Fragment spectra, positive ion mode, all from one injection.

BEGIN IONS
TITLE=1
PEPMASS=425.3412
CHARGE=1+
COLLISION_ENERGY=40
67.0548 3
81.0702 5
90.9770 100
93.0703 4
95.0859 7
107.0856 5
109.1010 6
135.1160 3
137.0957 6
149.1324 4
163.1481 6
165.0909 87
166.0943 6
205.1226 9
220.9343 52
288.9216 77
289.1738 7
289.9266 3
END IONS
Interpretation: Tentative composition C29H45O2+. Some main peaks are unassigned, so the spectrum may be mixed. The spectrum may be mixed. Retention 7.6 min.

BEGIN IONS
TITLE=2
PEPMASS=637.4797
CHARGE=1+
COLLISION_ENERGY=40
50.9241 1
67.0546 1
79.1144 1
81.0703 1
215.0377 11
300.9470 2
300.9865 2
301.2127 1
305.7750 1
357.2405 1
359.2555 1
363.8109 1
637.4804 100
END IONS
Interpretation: Small ions: 81.0703 C6H9+, 67.0546 C5H7+. No confident formula. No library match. Retention 7.6 min.

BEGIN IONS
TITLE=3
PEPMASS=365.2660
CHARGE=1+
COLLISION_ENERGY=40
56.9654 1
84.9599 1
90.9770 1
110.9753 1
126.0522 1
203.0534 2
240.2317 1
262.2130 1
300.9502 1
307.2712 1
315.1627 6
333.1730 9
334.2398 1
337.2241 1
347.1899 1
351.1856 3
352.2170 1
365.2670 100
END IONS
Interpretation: Tentative composition C20H38NaO4+. The call may need more than this one scan. Retention 7.6 min.

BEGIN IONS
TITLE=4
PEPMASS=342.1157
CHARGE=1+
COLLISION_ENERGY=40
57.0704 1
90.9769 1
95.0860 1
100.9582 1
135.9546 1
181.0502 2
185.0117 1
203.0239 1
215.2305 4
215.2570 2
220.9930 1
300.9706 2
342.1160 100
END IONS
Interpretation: Small ions: 95.0860 C7H11+, 57.0704 C4H9+. No confident formula. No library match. Retention 7.6 min.

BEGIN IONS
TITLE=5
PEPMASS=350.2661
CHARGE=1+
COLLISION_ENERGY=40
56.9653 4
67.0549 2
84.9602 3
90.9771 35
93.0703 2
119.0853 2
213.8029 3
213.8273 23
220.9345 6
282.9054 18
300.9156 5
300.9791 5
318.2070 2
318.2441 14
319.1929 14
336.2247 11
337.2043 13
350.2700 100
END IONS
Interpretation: Small ions: 119.0853 C9H11+, 93.0703 C7H9+, 67.0549 C5H7+. No confident formula. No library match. Retention 7.6 min.

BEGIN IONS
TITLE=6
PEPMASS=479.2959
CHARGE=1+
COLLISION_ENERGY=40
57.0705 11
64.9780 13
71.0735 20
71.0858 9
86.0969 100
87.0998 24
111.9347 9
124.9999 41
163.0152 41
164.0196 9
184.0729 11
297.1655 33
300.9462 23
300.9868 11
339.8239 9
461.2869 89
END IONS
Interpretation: Neutral losses: H2O to 461.2869. Small ions: 86.0969 C5H12N+, 71.0858 C5H11+, 57.0705 C4H9+. No confident formula. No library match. The spectrum may be mixed. Retention 7.6 min.

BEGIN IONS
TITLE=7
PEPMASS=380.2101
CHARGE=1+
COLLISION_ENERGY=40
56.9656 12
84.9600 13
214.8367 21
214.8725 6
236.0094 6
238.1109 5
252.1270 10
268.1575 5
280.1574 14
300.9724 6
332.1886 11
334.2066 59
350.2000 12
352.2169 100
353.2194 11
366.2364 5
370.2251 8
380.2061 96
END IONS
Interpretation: Neutral losses: CO to 352.2169, CH2O to 350.2000, CH2O2 to 334.2066. Formula candidates: C17H34NO6S+ 0.77. If right, neutral C17H33NO6S, [M+H]+. Under C17H34NO6S+: assigned ions: 352.2169 C16H34NO5S+, 350.2000 C16H32NO5S+, 334.2066 C16H32NO4S+, 332.1886 C16H30NO4S+, 280.1574 C12H26NO4S+, 268.1575 C11H26NO4S+, 252.1270 C10H22NO4S+, 238.1109 C9H20NO4S+. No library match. Retention 7.6 min.

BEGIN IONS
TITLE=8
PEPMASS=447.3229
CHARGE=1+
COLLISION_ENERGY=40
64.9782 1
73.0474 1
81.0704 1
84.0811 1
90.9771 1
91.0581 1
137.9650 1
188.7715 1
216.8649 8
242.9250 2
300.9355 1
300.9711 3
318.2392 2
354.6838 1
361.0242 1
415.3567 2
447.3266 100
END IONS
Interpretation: Small ions: 84.0811 C5H10N+, 81.0704 C6H9+. No confident formula. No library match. Retention 7.6 min.

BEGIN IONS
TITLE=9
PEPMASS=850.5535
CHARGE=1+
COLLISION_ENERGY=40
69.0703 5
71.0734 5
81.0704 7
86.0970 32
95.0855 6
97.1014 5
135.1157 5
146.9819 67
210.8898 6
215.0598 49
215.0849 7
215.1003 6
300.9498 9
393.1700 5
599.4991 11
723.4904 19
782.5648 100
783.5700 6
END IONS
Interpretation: Small ions: 97.1014 C7H13+, 95.0855 C7H11+, 86.0970 C5H12N+, 81.0704 C6H9+. Commonly read as 86.0970 (leucine or isoleucine immonium), though other structures fit. No confident formula. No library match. Retention 7.6 min.

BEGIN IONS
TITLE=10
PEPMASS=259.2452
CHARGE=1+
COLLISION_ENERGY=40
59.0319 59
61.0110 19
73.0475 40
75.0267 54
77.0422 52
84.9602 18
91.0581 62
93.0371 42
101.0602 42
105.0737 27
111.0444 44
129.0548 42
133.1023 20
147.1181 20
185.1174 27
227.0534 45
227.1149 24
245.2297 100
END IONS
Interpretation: No confident formula. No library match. The spectrum may be mixed. Retention 7.6 min.

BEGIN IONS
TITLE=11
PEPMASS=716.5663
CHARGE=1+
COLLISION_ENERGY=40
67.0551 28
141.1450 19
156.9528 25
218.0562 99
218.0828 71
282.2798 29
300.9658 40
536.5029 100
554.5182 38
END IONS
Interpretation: Ion C40H78NO9+, likely [M+H]+ of C40H77NO9; structure open. Retention 7.6 min.
Fragment ions: 554.5182 C34H68NO4+; 536.5029 C34H66NO3+; 282.2798 C18H36NO+; 218.0828 C12H12NO3+; 67.0551 C5H7+

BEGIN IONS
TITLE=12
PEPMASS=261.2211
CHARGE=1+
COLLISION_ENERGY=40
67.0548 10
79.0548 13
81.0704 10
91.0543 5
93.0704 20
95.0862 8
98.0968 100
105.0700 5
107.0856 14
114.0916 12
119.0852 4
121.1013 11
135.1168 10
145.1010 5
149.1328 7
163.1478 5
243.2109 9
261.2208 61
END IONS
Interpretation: Ion formula C18H29O+; adduct and structure open. The spectrum may be mixed. Retention 7.6 min.

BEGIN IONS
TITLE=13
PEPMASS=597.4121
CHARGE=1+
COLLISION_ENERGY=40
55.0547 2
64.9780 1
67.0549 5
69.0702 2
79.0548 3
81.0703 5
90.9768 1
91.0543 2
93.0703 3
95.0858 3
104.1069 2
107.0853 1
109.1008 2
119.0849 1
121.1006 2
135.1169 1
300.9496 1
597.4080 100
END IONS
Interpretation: Small ions: 135.1169 C10H15+, 109.1008 C8H13+, 107.0853 C8H11+, 104.1069 C5H14NO+, 95.0858 C7H11+, 93.0703 C7H9+, 91.0543 C7H7+, 81.0703 C6H9+, 79.0548 C6H7+, 69.0702 C5H9+, 67.0549 C5H7+, 55.0547 C4H7+. Commonly read as 104.1069 (choline), 91.0543 (benzyl or tropylium), though other structures fit. No confident formula. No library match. Retention 7.6 min.

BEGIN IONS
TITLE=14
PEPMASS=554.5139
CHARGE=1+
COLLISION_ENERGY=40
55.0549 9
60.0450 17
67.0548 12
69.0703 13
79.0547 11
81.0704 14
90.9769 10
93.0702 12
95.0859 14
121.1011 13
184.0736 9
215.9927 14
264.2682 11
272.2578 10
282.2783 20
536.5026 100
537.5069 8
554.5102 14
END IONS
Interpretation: Ion formula C34H68NO4+; adduct and structure open. Retention 7.6 min.

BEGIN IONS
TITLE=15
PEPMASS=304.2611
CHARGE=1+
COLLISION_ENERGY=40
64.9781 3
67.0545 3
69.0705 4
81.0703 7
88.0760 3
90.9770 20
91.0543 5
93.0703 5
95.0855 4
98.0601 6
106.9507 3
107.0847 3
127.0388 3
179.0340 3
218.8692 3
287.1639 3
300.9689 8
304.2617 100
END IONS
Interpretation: Ion formula C18H35NNaO+; adduct and structure open. Another ion of the same compound would help confirm this. Retention 7.6 min.

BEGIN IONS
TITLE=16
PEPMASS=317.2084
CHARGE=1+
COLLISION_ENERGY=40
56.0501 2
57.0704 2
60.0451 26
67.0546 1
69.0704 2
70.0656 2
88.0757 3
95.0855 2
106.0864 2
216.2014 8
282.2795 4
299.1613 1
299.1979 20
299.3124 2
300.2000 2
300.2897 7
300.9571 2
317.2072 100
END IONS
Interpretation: Tentative composition C15H29N2O5+. Retention 7.6 min.
Fragment ions: 317.2072 C15H29N2O5+ precursor; 299.1979 C15H27N2O4+; 106.0864 C4H12NO2+; 95.0855 C7H11+; 88.0757 C4H10NO+; 70.0656 C4H8N+; 69.0704 C5H9+; 67.0546 C5H7+; 60.0451 C2H6NO+; 57.0704 C4H9+; 56.0501 C3H6N+

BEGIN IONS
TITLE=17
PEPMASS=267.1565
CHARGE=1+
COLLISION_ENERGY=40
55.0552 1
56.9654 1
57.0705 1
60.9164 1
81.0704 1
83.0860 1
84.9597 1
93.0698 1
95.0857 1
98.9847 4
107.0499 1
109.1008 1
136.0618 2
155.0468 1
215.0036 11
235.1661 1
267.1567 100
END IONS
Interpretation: Small ions: 109.1008 C8H13+, 95.0857 C7H11+, 83.0860 C6H11+, 81.0704 C6H9+, 57.0705 C4H9+. No confident formula. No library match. Retention 7.6 min.

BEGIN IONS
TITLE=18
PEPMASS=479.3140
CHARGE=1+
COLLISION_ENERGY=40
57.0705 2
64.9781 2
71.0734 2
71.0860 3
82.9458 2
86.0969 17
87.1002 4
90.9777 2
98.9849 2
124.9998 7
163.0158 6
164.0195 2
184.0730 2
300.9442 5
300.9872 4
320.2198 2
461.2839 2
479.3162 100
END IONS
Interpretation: Small ions: 86.0969 C5H12N+, 71.0860 C5H11+, 57.0705 C4H9+. No confident formula. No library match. The spectrum may be mixed. Retention 7.6 min.

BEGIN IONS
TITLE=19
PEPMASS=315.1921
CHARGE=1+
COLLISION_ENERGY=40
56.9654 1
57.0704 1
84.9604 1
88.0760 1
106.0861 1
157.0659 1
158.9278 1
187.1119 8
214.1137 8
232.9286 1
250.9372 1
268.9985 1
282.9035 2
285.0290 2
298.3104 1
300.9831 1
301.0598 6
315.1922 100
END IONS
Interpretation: Tentative composition C18H28NaO3+. Another ion of the same compound would help confirm this. Retention 7.6 min.

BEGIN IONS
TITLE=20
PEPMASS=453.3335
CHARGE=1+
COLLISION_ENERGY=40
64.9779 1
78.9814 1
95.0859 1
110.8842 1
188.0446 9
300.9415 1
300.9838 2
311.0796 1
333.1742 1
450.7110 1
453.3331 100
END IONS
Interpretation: Small ions: 95.0859 C7H11+. Formula candidates: C23H50O6P+ 0.21. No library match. Retention 7.6 min.

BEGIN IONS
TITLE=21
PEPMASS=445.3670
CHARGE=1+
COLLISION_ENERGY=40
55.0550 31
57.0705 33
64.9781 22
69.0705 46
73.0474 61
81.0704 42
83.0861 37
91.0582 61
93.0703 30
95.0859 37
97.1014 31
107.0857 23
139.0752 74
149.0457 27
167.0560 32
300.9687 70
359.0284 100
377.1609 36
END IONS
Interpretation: Tentative composition C29H49O3+. A better scan would help confirm this. Retention 7.7 min.

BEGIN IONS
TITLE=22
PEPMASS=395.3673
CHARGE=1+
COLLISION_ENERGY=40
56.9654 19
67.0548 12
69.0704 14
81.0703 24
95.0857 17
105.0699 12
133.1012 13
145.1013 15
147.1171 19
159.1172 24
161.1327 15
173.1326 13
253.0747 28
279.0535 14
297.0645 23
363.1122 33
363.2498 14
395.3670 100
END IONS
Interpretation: Ion C29H47+, likely [M+H-2H2O]+ of C29H50O2; structure open. Likely class: Steroids and steroid derivatives. A better scan would help confirm this. The spectrum may be mixed. Retention 7.7 min.
Fragment ions: 395.3670 C29H47+ precursor; 173.1326 C13H17+; 161.1327 C12H17+; 159.1172 C12H15+; 147.1171 C11H15+; 145.1013 C11H13+; 133.1012 C10H13+; 105.0699 C8H9+; 95.0857 C7H11+; 81.0703 C6H9+; 69.0704 C5H9+; 67.0548 C5H7+

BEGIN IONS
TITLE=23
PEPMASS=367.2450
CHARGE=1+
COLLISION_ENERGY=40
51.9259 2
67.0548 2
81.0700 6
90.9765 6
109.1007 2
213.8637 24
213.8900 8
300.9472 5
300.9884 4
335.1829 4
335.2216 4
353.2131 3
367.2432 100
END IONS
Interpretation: Small ions: 109.1007 C8H13+, 81.0700 C6H9+, 67.0548 C5H7+. No confident formula. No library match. Retention 7.7 min.

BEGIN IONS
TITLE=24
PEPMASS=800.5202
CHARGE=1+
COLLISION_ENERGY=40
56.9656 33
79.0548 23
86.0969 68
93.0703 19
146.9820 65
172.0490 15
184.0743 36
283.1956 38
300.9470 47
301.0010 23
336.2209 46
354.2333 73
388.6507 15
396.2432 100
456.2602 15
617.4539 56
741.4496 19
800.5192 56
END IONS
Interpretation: Tentative composition C44H76NNaO8P+. Likely class: Glycerophospholipids. Retention 7.7 min.
Fragment ions: 800.5192 C44H76NNaO8P+ precursor; 741.4496 C41H67NaO8P+; 146.9820 C2H5NaO4P+; 93.0703 C7H9+; 86.0969 C5H12N+; 79.0548 C6H7+

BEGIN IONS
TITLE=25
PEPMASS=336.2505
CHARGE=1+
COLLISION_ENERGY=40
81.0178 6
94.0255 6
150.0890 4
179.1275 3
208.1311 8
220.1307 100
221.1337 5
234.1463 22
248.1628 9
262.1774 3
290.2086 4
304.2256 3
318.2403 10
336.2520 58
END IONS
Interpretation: Neutral losses: H2O to 318.2403. Formula candidates: C15H34N3O5+ 0.29. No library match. Retention 7.7 min.

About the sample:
Sample origin: Triticum aestivum
Instrument: Thermo Q Exactive HF-X Orbitrap
Run details: extract: 80% methanol; method: positive polarity, C18; material: grain; strain: Zhengmai 7698; sample source: wheat grains; cultivar: ZM7698
Project: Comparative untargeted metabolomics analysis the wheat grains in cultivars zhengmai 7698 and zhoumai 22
